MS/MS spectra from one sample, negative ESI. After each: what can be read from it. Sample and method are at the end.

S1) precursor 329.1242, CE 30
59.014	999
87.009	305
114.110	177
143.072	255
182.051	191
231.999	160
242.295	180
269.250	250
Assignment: Tentative composition C15H21O8-. This scan alone may not settle the call. The spectrum may be mixed. It comes off at 330 s.

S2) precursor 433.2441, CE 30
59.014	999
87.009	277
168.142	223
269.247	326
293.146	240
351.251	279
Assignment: Tentative composition C21H37O9-. This scan alone may not settle the call. The spectrum may be mixed. It comes off at 331 s.

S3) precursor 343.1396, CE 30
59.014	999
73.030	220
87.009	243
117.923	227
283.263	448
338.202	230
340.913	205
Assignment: Tentative composition C16H23O8-. This scan alone may not settle the call. The spectrum may be mixed. It comes off at 331 s.

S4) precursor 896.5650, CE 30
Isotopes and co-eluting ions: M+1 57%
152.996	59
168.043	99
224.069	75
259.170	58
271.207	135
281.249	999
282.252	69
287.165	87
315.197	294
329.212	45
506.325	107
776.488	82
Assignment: Ion C48H83NO12P-, likely [M+CH3COO]- of C46H80NO10P; structure open. It comes off at 331 s.
Ranked candidates for C46H80NO10P [M+CH3COO]-: CCCCCCCCC=CCCCCCCCC(=O)OCC(COP(=O)([O-])OCC[N+](C)(C)C)OC(=O)CCCC=CCC1C=CC(=O)C1C=CC(O)CCCCC (0.14); CCCCCCC=CCCCCCCCCCC(=O)OC(COC(=O)CCCC=CCC1C=CC(=O)C1C=CC(O)CCCCC)COP(=O)([O-])OCC[N+](C)(C)C (0.07); something else (0.79)

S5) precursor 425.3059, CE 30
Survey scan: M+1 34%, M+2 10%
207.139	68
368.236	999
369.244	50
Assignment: Ion C28H41O3-, likely [M-H]- of C28H42O3; structure open. It comes off at 331 s.
Ranked candidates for C28H42O3 [M-H]-: CC(C)(C)c1cc(O)cc(C(C)(C)C)c1Oc1c(C(C)(C)C)cc(O)cc1C(C)(C)C (0.11); CC(C)(C)c1cc(Oc2cc(C(C)(C)C)c(O)c(C(C)(C)C)c2)cc(C(C)(C)C)c1O (0.08); CC(C)(C)c1cc(Oc2cc(C(C)(C)C)c(O)cc2C(C)(C)C)c(C(C)(C)C)cc1O (0.04); 3,5-dibutyl-4-(2,6-dibutyl-4-hydroxyphenoxy)phenol, CCCCc1cc(O)cc(CCCC)c1Oc1c(CCCC)cc(O)cc1CCCC (0.04); something else (0.73)

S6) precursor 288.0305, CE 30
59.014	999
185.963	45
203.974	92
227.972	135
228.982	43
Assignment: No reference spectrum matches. Candidate ion formulas, none certain: C11H12Cl2N3O2- (77% of fragment height). The spectrum may be mixed. It comes off at 331 s.

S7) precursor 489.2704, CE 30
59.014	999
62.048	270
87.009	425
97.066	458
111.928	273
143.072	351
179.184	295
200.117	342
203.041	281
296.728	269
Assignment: Tentative composition C24H41O10-. This scan alone may not settle the call. The spectrum may be mixed. It comes off at 332 s.

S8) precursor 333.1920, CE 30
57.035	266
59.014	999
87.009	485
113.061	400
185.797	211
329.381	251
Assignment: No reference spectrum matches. Candidate ion formulas, none certain: C16H29O7- (75% of fragment height). Under C16H29O7-: main product ions: 113.061 C6H9O2-, 87.009 C3H3O3-, 59.014 C2H3O2-, 57.035 C3H5O-. The spectrum may be mixed. It comes off at 332 s.

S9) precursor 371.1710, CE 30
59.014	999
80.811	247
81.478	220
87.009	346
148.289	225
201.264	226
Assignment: Ion formula C18H27O8-; adduct and structure open. The spectrum may be mixed. It comes off at 333 s.

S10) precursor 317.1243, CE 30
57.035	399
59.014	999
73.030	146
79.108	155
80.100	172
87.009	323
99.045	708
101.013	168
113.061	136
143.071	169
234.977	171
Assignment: Tentative composition C14H21O8-. The spectrum may be mixed. It comes off at 333 s.

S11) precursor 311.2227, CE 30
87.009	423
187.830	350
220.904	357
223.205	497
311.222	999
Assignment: Ion formula C18H31O4-; adduct and structure open. This scan alone may not settle the call. The spectrum may be mixed. It comes off at 334 s.

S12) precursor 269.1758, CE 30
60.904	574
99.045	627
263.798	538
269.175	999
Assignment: Tentative composition C15H25O4-. The spectrum may be mixed. It comes off at 334 s.

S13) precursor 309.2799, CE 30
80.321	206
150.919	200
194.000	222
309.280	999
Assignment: Tentative composition C20H37O2-. This ion alone may not settle the call. The spectrum may be mixed. It comes off at 334 s.

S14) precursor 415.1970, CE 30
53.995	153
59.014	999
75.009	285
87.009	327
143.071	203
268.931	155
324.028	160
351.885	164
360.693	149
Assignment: Tentative composition C20H31O9-. This scan alone may not settle the call. The spectrum may be mixed. It comes off at 334 s.

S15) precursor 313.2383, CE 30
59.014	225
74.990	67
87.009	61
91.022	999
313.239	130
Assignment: Ion formula C18H33O4-; adduct and structure open. This scan alone may not settle the call. Much of the strong signal is not assigned to this ion. The spectrum may be mixed. It comes off at 335 s.

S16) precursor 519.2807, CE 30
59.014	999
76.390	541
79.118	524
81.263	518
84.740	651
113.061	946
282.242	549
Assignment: Tentative composition C25H43O11-. This ion alone may not settle the call. Much of the strong signal is not assigned to this ion. The spectrum may be mixed. It comes off at 335 s.

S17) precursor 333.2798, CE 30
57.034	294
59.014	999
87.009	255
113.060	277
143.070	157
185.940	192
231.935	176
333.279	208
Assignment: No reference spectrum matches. Candidate ion formulas, none certain: C22H37O2- (40% of fragment height). The spectrum may be mixed. It comes off at 335 s.

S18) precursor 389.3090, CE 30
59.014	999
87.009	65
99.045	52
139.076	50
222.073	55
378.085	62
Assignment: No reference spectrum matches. Candidate ion formulas, none certain: C22H45O3S- (78% of fragment height). The spectrum may be mixed. It comes off at 336 s.

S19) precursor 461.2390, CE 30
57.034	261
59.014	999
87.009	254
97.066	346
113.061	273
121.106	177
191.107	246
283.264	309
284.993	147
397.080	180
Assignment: Fragments: 283.264 C18H35O2-, 113.061 C6H9O2-, 97.066 C6H9O-, 87.009 C3H3O3-, 59.014 C2H3O2-, 57.034 C3H5O-. Tentative composition C22H37O10-. The spectrum may be mixed. It comes off at 336 s.

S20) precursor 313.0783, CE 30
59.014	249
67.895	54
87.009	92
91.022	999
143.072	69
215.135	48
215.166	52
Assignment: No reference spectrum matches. Candidate ion formulas, none certain: C11H21O6S2- (75% of fragment height). The first would be C11H22O6S2 as [M-H]-. Under C11H21O6S2-: main product ions: 143.072 C7H11O3-, 91.022 C3H7OS-, 87.009 C3H3O3-, 59.014 C2H3O2-. The spectrum may be mixed. It comes off at 336 s.

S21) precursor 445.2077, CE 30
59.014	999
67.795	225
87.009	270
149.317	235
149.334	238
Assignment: Tentative composition C21H33O10-. This scan alone may not settle the call. The spectrum may be mixed. It comes off at 336 s.

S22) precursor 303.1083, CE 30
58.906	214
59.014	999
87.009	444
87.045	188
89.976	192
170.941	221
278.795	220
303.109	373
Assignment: Tentative composition C13H19O8-. The spectrum may be mixed. It comes off at 336 s.

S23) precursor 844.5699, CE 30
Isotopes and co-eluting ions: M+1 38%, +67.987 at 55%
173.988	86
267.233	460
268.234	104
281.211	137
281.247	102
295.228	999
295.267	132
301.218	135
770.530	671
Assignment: Fragment formulas: 301.218 C20H29O2-, 295.228 C18H31O3-, 267.233 C17H31O2-. Ion C45H83NO11P-, likely [M+CH3COO]- of C43H80NO9P; structure open. Likely class: Glycerophospholipids. It comes off at 336 s.

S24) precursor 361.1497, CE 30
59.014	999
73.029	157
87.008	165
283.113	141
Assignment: Tentative composition C16H25O9-. The spectrum may be mixed. It comes off at 336 s.

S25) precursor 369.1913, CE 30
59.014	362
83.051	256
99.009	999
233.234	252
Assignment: Tentative composition C19H29O7-. The spectrum may be mixed. It comes off at 337 s.

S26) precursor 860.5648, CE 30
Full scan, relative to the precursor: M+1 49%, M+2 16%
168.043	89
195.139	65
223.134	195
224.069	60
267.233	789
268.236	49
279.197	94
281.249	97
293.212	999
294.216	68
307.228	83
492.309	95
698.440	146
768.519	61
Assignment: Tentatively the lipid PC 36:3;O2 (C44H82NO10P, [M+HCOO]-). It comes off at 337 s.

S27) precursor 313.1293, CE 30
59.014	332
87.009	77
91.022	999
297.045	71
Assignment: Ion formula C15H21O7-; adduct and structure open. This ion alone may not settle the call. Much of the strong signal is not assigned to this ion. The spectrum may be mixed. It comes off at 338 s.

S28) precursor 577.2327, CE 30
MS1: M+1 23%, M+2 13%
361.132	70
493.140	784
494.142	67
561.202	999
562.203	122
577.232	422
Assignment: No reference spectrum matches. Candidate ion formulas, none certain: C26H41O12S- (78% of fragment height). It comes off at 338 s.

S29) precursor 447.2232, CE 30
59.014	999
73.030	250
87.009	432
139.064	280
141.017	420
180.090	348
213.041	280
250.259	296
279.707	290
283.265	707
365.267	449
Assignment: Tentative composition C21H35O10-. This scan alone may not settle the call. The spectrum may be mixed. It comes off at 338 s.

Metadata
Sample origin: Caenorhabditis elegans
Instrument: Thermo Orbitrap ID-X Tribrid
Method: negative mode lipidomics, C18
Medium: NGM plates with OP50, 51 mM NaCl
Material: whole worms (day 1 adults)
Genotype: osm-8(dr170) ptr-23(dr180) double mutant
Time: day 1 adult
Sample metadata: sample source: C.Elegans tissue
Study: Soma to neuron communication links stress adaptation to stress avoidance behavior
